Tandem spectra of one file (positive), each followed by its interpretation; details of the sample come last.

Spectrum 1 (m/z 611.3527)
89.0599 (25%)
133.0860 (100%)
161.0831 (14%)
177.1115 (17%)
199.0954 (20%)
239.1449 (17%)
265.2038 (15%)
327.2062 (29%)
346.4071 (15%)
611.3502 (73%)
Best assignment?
By mass alone: 89.0599 C4H9O2+. Commonly read as 89.0599 (polyethylene glycol unit), though other structures fit. Retention 3.4 min.

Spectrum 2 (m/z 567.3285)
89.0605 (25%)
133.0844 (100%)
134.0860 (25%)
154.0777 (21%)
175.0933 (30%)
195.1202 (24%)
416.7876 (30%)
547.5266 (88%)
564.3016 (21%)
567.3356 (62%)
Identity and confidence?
By mass alone: 89.0605 C4H9O2+. Commonly read as 89.0605 (polyethylene glycol unit), though other structures fit. Retention 3.3 min.

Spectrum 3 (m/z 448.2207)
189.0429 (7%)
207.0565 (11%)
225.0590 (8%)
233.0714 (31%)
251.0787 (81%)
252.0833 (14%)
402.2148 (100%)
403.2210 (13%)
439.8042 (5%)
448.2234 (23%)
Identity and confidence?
Mass differences fit CH2O2 to 402.2148. Retention 4.0 min.

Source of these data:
Organism: Homo sapiens
Mass spectrometer: maXis
Preparation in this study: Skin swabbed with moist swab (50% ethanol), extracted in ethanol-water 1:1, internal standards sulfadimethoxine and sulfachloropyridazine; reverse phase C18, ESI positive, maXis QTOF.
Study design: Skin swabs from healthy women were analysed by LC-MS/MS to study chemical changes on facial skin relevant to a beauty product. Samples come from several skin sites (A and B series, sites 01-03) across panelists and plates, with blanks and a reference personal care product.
Material: facial skin swab
Clinical group: healthy
Extract: ethanol-water 1:1
Method: C18 reverse phase, ESI positive, maXis
Dataset: Shiseido skin samples
Keywords: skin, beauty products
